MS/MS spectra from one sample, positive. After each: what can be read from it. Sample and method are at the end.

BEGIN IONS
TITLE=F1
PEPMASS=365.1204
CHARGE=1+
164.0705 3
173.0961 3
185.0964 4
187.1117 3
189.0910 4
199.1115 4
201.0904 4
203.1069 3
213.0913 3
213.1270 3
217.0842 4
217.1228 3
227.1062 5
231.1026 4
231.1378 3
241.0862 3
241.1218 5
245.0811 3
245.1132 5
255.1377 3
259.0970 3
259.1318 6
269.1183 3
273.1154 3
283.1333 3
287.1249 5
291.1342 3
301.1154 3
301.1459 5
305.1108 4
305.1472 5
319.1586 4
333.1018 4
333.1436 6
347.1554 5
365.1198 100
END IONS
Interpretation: Composition C16H22NaO8+; not identified further. This ion alone may not settle the call. Eluted at 7.9 min.

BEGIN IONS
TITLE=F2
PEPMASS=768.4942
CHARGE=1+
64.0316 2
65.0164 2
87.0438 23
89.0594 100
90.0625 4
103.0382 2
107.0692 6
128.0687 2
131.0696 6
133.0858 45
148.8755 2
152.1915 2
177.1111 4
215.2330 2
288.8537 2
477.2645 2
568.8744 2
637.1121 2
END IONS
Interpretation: Ion C34H74NO17+, likely [M+NH4]+ of C34H70O17; structure open. Eluted at 7.9 min.
Fragment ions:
87.0438: C4H7O2+
89.0594: C4H9O2+
107.0692: C4H11O3+
131.0696: C6H11O3+
133.0858: C6H13O3+
Possible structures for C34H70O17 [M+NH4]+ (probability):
CCOCCOCCOCCOCCOCCOCCOCCOCCOCCOCCOCCOCCOCCOCCOCCOCCO (in silico), p=0.14
other, p=0.86

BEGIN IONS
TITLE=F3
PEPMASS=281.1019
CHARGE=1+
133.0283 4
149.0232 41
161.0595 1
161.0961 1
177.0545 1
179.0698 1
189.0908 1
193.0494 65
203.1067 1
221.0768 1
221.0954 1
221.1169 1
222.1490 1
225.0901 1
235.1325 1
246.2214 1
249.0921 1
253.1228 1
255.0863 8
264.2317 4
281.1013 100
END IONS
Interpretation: Best ion formula, uncertain: C14H17O6+. Eluted at 7.9 min.
Fragment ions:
133.0283: C8H5O2+ loss of C6H12O4
149.0232: C8H5O3+ loss of C6H12O3
193.0494: C10H9O4+ loss of C4H8O2
255.0863: C12H15O6+ loss of C2H2
281.1013: precursor
Possible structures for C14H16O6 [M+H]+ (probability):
O=C1OCCOCCOCCOC(=O)c2cccc1c2, p=0.26
O=C1OCCOCCOCCOC(=O)c2ccccc21 (in silico), p=0.03
other, p=0.71

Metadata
Source given for the study: environmental samples
Mass spectrometer: Q Exactive
Study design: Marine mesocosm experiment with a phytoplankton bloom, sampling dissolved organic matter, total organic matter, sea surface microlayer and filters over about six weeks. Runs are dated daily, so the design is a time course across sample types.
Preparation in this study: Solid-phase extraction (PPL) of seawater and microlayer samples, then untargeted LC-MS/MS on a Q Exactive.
Setting: seaspray mesocosm
Extract: solid-phase extraction (PPL)
Material: dissolved organic matter
Data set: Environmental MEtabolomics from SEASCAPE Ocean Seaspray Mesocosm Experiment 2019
